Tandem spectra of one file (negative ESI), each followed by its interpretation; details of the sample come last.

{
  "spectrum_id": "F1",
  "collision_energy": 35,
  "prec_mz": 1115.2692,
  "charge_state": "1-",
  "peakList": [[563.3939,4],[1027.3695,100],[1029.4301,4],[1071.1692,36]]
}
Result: Best ion formula, uncertain: C54H51O26-. Another ion of the same compound would help confirm this. Much of the strong signal is not assigned to this ion. Retention time: 60.2 min.

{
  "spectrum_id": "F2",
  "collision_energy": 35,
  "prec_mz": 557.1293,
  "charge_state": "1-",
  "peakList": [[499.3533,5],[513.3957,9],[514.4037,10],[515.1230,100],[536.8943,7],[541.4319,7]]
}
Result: Best ion formula, uncertain: C27H25O13-. This scan alone may not settle the call. Retention time: 59.9 min.

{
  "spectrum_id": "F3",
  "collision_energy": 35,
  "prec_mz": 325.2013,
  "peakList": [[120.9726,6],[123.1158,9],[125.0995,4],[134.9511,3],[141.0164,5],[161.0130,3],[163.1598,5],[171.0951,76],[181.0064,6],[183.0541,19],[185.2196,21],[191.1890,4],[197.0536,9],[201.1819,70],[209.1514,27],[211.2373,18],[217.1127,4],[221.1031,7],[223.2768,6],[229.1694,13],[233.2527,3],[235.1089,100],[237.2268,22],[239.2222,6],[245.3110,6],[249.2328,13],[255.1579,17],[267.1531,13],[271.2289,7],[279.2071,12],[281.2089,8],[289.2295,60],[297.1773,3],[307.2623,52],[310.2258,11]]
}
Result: Best ion formula, uncertain: C18H29O5-. Much of the strong signal is not assigned to this ion. Retention time: 60.0 min.

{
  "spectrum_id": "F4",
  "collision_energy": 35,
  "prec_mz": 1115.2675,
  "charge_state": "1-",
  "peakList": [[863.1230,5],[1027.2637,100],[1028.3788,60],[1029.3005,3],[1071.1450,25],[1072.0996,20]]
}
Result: Best ion formula, uncertain: C54H51O26-. Another ion of the same compound would help confirm this. Much of the strong signal is not assigned to this ion. Retention time: 60.1 min.

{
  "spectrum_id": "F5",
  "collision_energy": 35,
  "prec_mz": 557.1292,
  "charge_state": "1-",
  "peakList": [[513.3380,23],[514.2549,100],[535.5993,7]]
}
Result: Best ion formula, uncertain: C27H25O13-. This scan alone may not settle the call. Much of the strong signal is not assigned to this ion. Retention time: 59.7 min.

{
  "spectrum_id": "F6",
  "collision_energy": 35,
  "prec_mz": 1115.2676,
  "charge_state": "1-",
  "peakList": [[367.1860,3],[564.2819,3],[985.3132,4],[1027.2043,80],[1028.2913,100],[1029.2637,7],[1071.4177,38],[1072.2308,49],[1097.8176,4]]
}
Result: Best ion formula, uncertain: C54H51O26-. Another ion of the same compound would help confirm this. Much of the strong signal is not assigned to this ion. Retention time: 60.1 min.

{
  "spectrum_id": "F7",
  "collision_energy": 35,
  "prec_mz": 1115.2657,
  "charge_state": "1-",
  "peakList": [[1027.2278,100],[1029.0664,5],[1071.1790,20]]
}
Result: Best ion formula, uncertain: C54H51O26-. Another ion of the same compound would help confirm this. Retention time: 59.7 min.

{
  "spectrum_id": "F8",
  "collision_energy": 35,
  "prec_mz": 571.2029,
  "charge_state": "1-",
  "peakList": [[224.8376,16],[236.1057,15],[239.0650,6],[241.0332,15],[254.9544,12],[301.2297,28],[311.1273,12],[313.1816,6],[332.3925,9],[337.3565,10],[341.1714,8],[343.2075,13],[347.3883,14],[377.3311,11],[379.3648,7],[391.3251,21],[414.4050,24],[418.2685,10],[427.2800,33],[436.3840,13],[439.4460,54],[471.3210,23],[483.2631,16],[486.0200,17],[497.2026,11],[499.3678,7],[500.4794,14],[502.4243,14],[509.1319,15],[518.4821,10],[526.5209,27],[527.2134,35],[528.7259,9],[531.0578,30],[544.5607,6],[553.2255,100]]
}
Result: Best ion formula, uncertain: C26H35O14-. Much of the strong signal is not assigned to this ion. Retention time: 59.7 min.

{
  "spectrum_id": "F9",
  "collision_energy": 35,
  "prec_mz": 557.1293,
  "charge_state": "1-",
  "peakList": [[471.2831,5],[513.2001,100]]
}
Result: Best ion formula, uncertain: C27H25O13-. This scan alone may not settle the call. Much of the strong signal is not assigned to this ion. Retention time: 59.7 min.

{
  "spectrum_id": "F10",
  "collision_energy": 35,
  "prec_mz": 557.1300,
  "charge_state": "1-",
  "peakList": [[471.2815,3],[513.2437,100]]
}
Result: Best ion formula, uncertain: C27H25O13-. This scan alone may not settle the call. Much of the strong signal is not assigned to this ion. Retention time: 60.2 min.

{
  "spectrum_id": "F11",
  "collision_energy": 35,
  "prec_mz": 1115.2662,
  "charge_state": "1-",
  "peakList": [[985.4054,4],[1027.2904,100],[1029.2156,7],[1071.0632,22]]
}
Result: Best ion formula, uncertain: C54H51O26-. Another ion of the same compound would help confirm this. Confidence 0.63. Retention time: 59.7 min.
Annotated peaks: 1027.2904 = C52H51O22- (loss of C2O4)

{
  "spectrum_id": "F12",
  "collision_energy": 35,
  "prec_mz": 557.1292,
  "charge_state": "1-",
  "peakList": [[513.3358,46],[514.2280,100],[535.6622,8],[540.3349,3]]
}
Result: Best ion formula, uncertain: C27H25O13-. This scan alone may not settle the call. Much of the strong signal is not assigned to this ion. Retention time: 59.6 min.

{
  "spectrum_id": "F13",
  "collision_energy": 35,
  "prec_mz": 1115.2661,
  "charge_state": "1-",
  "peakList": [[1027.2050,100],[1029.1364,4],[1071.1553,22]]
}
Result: Best ion formula, uncertain: C54H51O26-. Another ion of the same compound would help confirm this. Retention time: 59.6 min.

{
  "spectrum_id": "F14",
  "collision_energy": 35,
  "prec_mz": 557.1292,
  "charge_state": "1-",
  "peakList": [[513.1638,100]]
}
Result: Best ion formula, uncertain: C27H25O13-. This scan alone may not settle the call. Much of the strong signal is not assigned to this ion. Retention time: 59.6 min.

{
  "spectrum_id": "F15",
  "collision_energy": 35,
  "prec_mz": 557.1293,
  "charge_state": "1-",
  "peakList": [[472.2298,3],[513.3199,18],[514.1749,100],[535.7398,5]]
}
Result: Best ion formula, uncertain: C27H25O13-. This scan alone may not settle the call. Much of the strong signal is not assigned to this ion. Retention time: 59.7 min.

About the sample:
Listed for the study as a whole: Petroselinum crispum, blank sample
Mass spectrometer: LTQ-FT (Thermo Fisher Scientific)
This injection: organism: Petroselinum crispum; treatment: cultivation shelf grown, 34S labeled; tissue: shoot; cultivar: Paramount
Project: LC-MS analysis of parsley
Accession: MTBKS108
